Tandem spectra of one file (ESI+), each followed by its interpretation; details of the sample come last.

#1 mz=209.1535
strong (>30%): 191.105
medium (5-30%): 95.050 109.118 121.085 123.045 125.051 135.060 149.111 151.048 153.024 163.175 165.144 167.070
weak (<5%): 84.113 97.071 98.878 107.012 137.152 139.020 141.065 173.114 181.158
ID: Composition C13H21O2+; not identified further. This scan alone may not settle the call. Much of the strong signal is not assigned to this ion. RT 576 s.

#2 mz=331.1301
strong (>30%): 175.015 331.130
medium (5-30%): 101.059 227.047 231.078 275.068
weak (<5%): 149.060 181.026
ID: Losses from the precursor: C4H8 to 275.068. Tentative composition C15H24O6P+. RT 602 s.
Candidates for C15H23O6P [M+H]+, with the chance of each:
15% CCCCOP(=O)(OCC1(CO)COC1)Oc1ccccc1 (in silico)
85% something else

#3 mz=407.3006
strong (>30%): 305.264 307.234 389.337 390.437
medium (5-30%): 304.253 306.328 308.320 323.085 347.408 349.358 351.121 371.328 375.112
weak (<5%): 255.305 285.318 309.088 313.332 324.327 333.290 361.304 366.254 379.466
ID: Tentative composition C22H39N4O3+. This scan alone may not settle the call. Much of the strong signal is not assigned to this ion. RT 563 s.

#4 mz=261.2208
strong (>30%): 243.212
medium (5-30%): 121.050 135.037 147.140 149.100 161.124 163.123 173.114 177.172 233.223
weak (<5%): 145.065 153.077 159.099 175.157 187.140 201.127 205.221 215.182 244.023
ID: C18H29O+; most likely C18H28O as [M+H]+. No structure assigned. RT 641 s.

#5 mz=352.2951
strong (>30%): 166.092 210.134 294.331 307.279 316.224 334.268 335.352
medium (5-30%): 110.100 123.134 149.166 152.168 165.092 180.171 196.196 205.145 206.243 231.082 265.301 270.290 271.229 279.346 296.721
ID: Tentative composition C20H38N3O2+. This scan alone may not settle the call. Much of the strong signal is not assigned to this ion. RT 634 s.

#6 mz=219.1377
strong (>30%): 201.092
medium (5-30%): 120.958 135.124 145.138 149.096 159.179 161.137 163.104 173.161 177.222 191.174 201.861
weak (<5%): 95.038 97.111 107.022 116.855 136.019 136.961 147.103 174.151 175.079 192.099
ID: Composition C14H19O2+; not identified further. This scan alone may not settle the call. Much of the strong signal is not assigned to this ion. RT 579 s.

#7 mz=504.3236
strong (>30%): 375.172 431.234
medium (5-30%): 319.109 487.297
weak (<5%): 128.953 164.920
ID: Losses from the precursor: NH3 to 487.297. Tentative composition C29H47NO4P+. RT 608 s.
Candidates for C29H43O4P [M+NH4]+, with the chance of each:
47% CC(C)(C)c1cc2c(c(C(C)(C)C)c1)OP(=O)(O)Oc1c(cc(C(C)(C)C)cc1C(C)(C)C)C2
53% something else

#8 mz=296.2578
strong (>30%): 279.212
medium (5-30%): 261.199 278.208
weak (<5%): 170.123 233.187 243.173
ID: Composition C18H34NO2+; not identified further. Another ion of the same compound would help confirm this. Much of the strong signal is not assigned to this ion. RT 577 s.

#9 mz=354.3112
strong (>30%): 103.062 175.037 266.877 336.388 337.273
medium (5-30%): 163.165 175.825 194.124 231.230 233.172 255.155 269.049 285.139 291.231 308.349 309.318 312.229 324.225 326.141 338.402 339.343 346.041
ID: Likely siloxane background ion. This scan alone may not settle the call. RT 592 s.

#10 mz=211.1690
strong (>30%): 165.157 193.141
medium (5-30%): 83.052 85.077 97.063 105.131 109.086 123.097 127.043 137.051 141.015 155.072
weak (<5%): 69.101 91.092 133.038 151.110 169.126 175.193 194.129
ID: Composition C13H23O2+; not identified further. This scan alone may not settle the call. Much of the strong signal is not assigned to this ion. RT 629 s.

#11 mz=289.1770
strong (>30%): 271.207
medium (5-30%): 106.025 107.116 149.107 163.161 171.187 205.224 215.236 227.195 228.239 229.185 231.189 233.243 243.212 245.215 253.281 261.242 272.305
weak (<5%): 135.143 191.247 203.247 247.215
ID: Tentative composition C16H26NaO3+. Another ion of the same compound would help confirm this. Much of the strong signal is not assigned to this ion. RT 571 s.

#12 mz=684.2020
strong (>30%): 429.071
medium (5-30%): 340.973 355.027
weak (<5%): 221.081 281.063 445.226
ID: Likely siloxane background ion. This scan alone may not settle the call. RT 604 s.

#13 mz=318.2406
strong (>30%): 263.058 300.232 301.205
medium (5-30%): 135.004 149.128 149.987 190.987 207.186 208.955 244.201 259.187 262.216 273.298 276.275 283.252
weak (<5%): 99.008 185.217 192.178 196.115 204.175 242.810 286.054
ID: Composition C18H33NNaO2+; not identified further. Another ion of the same compound would help confirm this. RT 560 s.

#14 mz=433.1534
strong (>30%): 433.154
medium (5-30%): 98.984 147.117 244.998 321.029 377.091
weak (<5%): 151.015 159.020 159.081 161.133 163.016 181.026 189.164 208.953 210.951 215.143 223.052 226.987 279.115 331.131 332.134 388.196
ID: Losses from the precursor: C4H8 to 377.091. By mass alone: 147.117 C11H15+. Ranked ion formulas (unconfirmed): C24H27NaO4P+ (score 0.09, explains 86%). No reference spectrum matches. RT 571 s.

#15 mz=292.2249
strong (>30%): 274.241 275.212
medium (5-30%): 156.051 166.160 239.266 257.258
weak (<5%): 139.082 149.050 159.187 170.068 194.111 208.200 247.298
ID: Tentative composition C16H31NNaO2+. Another ion of the same compound would help confirm this. Much of the strong signal is not assigned to this ion. RT 590 s.

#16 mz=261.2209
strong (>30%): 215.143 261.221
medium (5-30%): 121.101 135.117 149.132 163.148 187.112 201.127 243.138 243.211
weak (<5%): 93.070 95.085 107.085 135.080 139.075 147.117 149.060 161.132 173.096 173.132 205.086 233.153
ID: Losses from the precursor: H2O to 243.211. Composition C18H29O+; not identified further. RT 577 s.

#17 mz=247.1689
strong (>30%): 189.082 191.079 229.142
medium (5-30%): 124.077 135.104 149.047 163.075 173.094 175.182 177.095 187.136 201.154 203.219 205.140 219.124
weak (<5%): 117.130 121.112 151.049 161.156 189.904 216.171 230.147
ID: Composition C16H23O2+; not identified further. This scan alone may not settle the call. Much of the strong signal is not assigned to this ion. RT 621 s.

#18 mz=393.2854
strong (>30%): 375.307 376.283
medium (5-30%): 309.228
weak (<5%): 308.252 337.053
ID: Composition C21H37N4O3+; not identified further. This scan alone may not settle the call. Much of the strong signal is not assigned to this ion. RT 584 s.

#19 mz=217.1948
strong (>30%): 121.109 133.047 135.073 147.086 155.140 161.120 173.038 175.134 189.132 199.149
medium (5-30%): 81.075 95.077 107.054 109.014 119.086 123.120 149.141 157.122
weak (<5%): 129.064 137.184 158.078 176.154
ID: Composition C16H25+; not identified further. This scan alone may not settle the call. Much of the strong signal is not assigned to this ion. RT 586 s.

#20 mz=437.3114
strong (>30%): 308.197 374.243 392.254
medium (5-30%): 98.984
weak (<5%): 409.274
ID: Losses from the precursor: C2H7N to 392.254. Tentative composition C23H41N4O4+. RT 592 s.

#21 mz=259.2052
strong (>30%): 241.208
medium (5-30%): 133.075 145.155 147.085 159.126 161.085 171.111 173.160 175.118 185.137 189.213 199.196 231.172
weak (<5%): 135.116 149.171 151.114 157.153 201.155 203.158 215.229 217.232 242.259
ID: Tentative composition C18H27O+. This scan alone may not settle the call. Much of the strong signal is not assigned to this ion. RT 568 s.

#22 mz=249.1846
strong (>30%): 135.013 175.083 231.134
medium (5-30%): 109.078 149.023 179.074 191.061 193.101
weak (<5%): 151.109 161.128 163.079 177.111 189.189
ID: Composition C16H25O2+; not identified further. This scan alone may not settle the call. Much of the strong signal is not assigned to this ion. RT 565 s.

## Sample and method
Source: Homo sapiens
MS platform: LTQ Orbitrap Velos
Method: lipidomics, positive mode
Material: Calu-3 2B4 cells
Time: 12 hours
Treatment: MERS-CoV delta16 mutant infection
Title: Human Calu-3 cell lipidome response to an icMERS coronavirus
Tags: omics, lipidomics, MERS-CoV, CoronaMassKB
